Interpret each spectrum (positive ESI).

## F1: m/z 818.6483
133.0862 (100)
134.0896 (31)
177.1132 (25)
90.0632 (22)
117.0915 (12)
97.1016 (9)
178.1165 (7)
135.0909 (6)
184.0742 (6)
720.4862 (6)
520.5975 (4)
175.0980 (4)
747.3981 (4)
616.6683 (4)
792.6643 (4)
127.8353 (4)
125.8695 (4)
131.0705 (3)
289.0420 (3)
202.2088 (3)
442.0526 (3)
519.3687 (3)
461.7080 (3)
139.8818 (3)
Ion C42H90NO13+, likely [M+NH4]+ of C42H86O13; structure open. What was isolated is the M+2 isotope of that ion. (p = 0.78). Elutes at 11.8 min.

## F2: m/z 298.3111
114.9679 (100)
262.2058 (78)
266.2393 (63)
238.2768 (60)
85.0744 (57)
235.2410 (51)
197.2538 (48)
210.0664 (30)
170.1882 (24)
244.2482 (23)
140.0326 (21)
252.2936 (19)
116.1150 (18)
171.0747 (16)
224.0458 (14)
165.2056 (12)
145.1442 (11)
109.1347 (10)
Ion formula probably C19H40NO+. Some main peaks are unassigned, so the spectrum may be mixed. Elutes at 12.0 min.

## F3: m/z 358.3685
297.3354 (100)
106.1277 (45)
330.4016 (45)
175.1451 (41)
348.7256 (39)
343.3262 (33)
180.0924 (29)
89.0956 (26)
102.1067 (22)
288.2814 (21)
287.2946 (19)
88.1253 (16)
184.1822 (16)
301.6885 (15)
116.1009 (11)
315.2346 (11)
The ion is C22H48NO2+. Elutes at 11.8 min.

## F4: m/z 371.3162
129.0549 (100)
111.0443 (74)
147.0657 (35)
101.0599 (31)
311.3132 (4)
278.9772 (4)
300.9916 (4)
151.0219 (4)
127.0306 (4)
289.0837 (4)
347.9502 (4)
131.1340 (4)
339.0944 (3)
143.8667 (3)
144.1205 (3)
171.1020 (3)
Likely Di(2-ethylhexyl) adipate, CCCCC(CC)COC(=O)CCCCC(=O)OCC(CC)CCCC (C22H42O4, [M+H]+). Likely class: Fatty Acyls. (p = 0.75). Elutes at 12.1 min.
Annotated peaks: 101.0599 = C5H9O2+ | 111.0443 = C6H7O2+ | 129.0549 = C6H9O3+ | 147.0657 = C6H11O4+
Possible structures for C22H42O4 [M+H]+ (probability): 0.75 Di(2-ethylhexyl) adipate, CCCCC(CC)COC(=O)CCCCC(=O)OCC(CC)CCCC | 0.07 Dioctyl adipate, CCCCCCCCOC(=O)CCCCC(=O)OCCCCCCCC | 0.18 something else

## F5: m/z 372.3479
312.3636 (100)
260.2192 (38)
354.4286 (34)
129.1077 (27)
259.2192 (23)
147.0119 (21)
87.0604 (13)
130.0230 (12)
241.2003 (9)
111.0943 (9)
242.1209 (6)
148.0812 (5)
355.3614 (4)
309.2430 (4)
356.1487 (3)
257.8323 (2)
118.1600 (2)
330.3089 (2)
The ion is C22H46NO3+. Some main peaks are unassigned, so the spectrum may be mixed. Elutes at 12.1 min.

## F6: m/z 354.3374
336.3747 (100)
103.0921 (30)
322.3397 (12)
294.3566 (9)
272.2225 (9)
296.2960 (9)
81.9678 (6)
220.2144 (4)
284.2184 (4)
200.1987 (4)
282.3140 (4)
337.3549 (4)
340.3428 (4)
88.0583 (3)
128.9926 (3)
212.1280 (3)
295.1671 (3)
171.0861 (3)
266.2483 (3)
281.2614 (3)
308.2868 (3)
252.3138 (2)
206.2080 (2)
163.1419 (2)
Ion formula probably C22H44NO2+. This scan alone may not settle the call. Some main peaks are unassigned, so the spectrum may be mixed. Elutes at 12.1 min.

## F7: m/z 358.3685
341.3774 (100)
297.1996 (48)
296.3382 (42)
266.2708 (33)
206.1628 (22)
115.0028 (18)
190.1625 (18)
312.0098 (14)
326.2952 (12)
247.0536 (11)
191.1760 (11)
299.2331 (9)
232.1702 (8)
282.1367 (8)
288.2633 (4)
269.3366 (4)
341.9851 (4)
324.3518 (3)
Ion formula probably C22H48NO2+. Some main peaks are unassigned, so the spectrum may be mixed. Elutes at 12.2 min.

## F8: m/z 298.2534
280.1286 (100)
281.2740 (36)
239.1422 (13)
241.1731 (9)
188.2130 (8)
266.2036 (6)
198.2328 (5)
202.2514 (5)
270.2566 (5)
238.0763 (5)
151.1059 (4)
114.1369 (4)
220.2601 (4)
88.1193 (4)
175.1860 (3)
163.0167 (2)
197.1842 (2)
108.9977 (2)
Ion formula probably C21H32N+. This scan alone may not settle the call. Some main peaks are unassigned, so the spectrum may be mixed. Elutes at 11.8 min.

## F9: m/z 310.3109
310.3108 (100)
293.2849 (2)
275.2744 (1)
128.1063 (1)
Tentatively the lipid FA 20:1 amide (C20H39NO, [M+H]+). (p = 0.54). Elutes at 12.0 min.
Annotated peaks: 128.1063 = C7H14NO+ (C13H26 lost) | 275.2744 = C20H35+ (H2O + NH3 lost) | 293.2849 = C20H37O+ (NH3 lost) | 310.3108 = C20H40NO+ precursor

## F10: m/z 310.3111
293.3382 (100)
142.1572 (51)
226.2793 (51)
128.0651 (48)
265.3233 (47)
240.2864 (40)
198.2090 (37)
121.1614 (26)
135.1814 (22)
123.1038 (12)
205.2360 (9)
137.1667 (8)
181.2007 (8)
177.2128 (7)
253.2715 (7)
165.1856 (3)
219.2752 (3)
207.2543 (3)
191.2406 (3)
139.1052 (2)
Ion formula probably C20H40NO+. This scan alone may not settle the call. Some main peaks are unassigned, so the spectrum may be mixed. Elutes at 11.9 min.

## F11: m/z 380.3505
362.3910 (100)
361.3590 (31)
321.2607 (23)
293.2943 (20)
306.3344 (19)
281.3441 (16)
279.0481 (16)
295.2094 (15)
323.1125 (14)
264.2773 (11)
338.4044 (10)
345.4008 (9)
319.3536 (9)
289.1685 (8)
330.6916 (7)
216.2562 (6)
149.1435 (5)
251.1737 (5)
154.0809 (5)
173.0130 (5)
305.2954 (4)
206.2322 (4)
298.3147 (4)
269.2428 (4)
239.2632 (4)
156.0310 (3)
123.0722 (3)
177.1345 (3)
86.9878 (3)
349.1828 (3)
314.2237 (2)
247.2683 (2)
The ion is C22H47NNaO2+. Another ion of the same compound would help confirm this. Some main peaks are unassigned, so the spectrum may be mixed. Elutes at 12.0 min.

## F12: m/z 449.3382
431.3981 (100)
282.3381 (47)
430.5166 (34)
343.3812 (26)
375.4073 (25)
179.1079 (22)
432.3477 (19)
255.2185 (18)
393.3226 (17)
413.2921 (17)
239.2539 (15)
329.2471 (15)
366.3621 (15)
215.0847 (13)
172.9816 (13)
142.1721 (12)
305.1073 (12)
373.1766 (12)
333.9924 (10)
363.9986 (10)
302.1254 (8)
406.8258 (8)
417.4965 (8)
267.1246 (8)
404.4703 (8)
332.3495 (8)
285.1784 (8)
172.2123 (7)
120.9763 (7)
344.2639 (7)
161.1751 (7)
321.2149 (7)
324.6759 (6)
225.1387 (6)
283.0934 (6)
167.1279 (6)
Ion formula probably C26H45N2O4+. This scan alone may not settle the call. Some main peaks are unassigned, so the spectrum may be mixed. Elutes at 11.9 min.

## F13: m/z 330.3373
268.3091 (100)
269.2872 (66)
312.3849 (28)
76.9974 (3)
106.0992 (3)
Ion formula probably C20H44NO2+. This scan alone may not settle the call. Some main peaks are unassigned, so the spectrum may be mixed. Elutes at 11.9 min.

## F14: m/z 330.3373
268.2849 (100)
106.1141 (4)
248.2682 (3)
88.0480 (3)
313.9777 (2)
The ion is C20H44NO2+. This scan alone may not settle the call. Some main peaks are unassigned, so the spectrum may be mixed. Elutes at 12.1 min.

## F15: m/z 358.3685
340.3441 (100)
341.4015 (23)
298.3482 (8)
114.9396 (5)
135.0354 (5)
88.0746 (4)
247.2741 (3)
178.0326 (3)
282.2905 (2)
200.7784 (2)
The ion is C22H48NO2+. Some main peaks are unassigned, so the spectrum may be mixed. Elutes at 12.0 min.

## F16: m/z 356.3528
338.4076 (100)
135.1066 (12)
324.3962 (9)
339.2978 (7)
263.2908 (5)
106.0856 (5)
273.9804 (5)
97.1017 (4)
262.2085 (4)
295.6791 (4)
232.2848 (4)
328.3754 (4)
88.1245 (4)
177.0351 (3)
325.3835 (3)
Ion formula probably C22H46NO2+. Some main peaks are unassigned, so the spectrum may be mixed. Elutes at 12.0 min.

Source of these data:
Source: Homo sapiens
Acquired on: LTQ Orbitrap Velos
Strain: HEK293T
Material: cells
Time: 48 h
Data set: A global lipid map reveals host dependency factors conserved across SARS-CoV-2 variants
